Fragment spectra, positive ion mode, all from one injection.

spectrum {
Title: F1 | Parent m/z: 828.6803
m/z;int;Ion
104.1143;2;
146.9839;4;C4H4O4P+
162.9547;3;
164.0090;3;
164.0346;2;
184.0744;100;
184.1351;3;
184.1726;3;
185.0766;16;
213.1128;3;
253.1369;3;
283.0176;2;
284.0161;3;
386.2711;4;C24H36NO3+
505.2346;2;
645.4888;8;C36H70O7P+
646.4910;2;
698.4794;3;
723.4876;2;
757.5553;2;
765.4959;2;
768.4929;2;
768.6032;3;
769.6011;3;
770.4571;3;
771.4820;3;
824.6385;4;
826.6461;3;
}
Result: Probably PC O-40:2, C48H94NO7P, as [M+H]+. Estimated probability 0.71. Observed at 12.1 min.

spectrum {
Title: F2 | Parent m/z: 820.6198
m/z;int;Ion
97.0772;8;
139.0784;6;
146.9826;15;
147.9971;5;
184.0743;100;
185.1044;7;
249.1110;5;C14H17O4+
279.2091;7;
363.2901;4;C23H39O3+
419.3304;6;
443.2877;6;
464.2099;5;
517.3824;7;C32H54O3P+
560.4557;5;
615.5648;10;
626.6011;5;
633.5146;5;
759.5031;5;
759.5377;5;
761.5475;18;C45H78O7P+ (C3H9N lost)
762.5392;7;C44H77NO7P+ (C4H10 lost)
763.4383;5;
763.5590;8;C45H80O7P+ (C3H7N lost)
764.5543;4;C44H79NO7P+ (C4H8 lost)
765.9351;5;
816.5859;7;
818.5507;6;
818.6039;6;
}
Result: Ion formula probably C48H87NO7P+. Class: Glycerophospholipids. Estimated probability 0.53. Observed at 12.2 min.

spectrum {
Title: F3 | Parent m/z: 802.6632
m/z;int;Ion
104.1082;3;
123.1215;4;
146.9825;11;
158.9657;4;
164.0127;5;
182.0242;4;
184.0746;100;
184.1432;3;
185.0781;15;
295.1331;3;
361.2709;7;
362.2780;5;
437.2585;4;
601.5251;3;
619.4631;3;
623.5035;8;C34H72O7P+
657.5129;4;
659.5195;4;
659.5904;4;
755.5115;4;
756.5036;4;
757.4989;4;
759.5279;7;
761.5475;4;
798.5673;3;
798.6293;4;
800.5579;10;
800.6440;13;
}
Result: Ion C46H93NO7P+, likely [M+H]+ of C46H92NO7P; structure open. Estimated probability 0.74. Observed at 12.2 min.

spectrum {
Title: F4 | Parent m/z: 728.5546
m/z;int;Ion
95.0911;16;
151.1512;10;
153.1289;10;
158.1075;8;
163.1576;9;
184.0738;100;
203.1793;17;C15H23+
205.2005;9;
263.2496;11;
270.2321;14;
307.2929;15;
337.2711;56;
339.2888;92;C21H39O3+
340.2855;15;C20H38NO3+
361.2697;19;
362.2786;15;
363.2860;28;
364.2605;11;C18H39NO4P+
364.2868;9;
390.2792;13;
392.2876;16;
420.2471;10;
442.2252;11;
585.5177;13;
589.5834;17;
590.5610;10;
725.5503;10;
726.5648;8;
}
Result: The ion is C41H79NO7P+. Class: Glycerophospholipids. This scan alone may not settle the call. Estimated probability 0.95. Observed at 12.1 min.

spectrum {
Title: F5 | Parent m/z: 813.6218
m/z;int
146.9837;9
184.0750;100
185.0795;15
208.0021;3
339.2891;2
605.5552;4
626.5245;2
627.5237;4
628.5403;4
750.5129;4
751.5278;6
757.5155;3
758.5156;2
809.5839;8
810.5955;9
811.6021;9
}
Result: A weak lead: PC 38:3, C46H86NO8P, [M+H]+. What was isolated is the M+1 isotope of that ion. Estimated probability 0.66. Observed at 12.1 min.

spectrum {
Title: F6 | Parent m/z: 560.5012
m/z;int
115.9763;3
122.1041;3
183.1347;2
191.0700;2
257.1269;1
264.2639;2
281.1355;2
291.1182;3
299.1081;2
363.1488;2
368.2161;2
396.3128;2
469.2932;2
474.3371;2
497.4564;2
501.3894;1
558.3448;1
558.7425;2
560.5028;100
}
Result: The ion is C34H67NNaO3+. This ion alone may not settle the call. Observed at 12.5 min.

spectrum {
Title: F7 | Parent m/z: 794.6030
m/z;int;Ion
86.0991;4;
95.0894;2;
97.1070;3;
122.1084;3;
125.0003;3;
146.9855;9;C4H4O4P+
164.0103;3;
184.0748;100;
186.0765;4;
307.2968;3;
457.2318;4;
459.2422;6;
508.3709;3;
529.4964;3;
589.5524;9;C39H73O3+
590.5535;5;C38H72NO3+
605.5624;3;
611.5413;5;C41H71O3+
651.5364;3;
652.5359;3;
655.5496;2;
735.5264;23;
736.5498;9;
737.5497;4;C43H78O7P+ (C3H7N lost)
749.5450;3;
792.5518;4;
792.5879;4;
794.6063;41;C46H85NO7P+ precursor
}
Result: Probably PC O-38:5, C46H84NO7P, as [M+H]+. Estimated probability 0.83. Observed at 12.5 min.

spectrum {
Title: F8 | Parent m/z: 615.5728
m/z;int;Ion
119.0880;6;
167.1082;5;
181.0892;5;
190.1659;4;
193.2010;6;
195.0665;7;
195.1011;6;
208.1272;7;
219.1003;5;
239.1236;11;
253.2760;5;
264.2685;100;C18H34N+
265.2711;10;
266.2823;5;C18H36N+
282.2816;19;
295.2836;6;
349.1338;4;
351.1356;5;
371.1891;7;
469.2086;5;
480.2664;4;
554.4617;7;
556.4063;4;
578.5516;5;
613.5663;4;
}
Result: Ion formula probably C38H76N2NaO2+. This ion alone may not settle the call. Estimated probability 0.59. Observed at 12.1 min.

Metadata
Organism or sample type: Homo sapiens
Mass spectrometer: maXis
Study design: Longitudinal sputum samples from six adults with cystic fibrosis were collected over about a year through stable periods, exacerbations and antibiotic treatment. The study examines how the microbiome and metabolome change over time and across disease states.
Clinical group: cystic fibrosis
Extract: ethyl acetate and methanol
Material: sputum
Method: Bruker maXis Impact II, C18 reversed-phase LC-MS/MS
Data set: Longitudinal CF Sputum Samples
Accession: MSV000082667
